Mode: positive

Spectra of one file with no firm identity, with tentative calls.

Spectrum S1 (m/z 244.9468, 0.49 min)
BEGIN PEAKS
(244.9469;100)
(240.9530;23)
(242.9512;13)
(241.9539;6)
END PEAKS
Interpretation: Reads as inorganic or metal-containing ion. A better scan would help confirm this.

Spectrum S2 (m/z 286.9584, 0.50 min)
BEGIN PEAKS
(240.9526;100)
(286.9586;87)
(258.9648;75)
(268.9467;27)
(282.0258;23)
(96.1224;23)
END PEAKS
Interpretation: Reads as inorganic or metal-containing ion.

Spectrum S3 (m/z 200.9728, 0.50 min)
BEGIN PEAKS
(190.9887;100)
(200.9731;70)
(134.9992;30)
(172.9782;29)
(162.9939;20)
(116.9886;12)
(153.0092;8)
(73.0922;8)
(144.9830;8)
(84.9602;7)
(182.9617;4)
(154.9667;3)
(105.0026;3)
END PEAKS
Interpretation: Likely calcium adduct ion: CaC8H3NO3+.
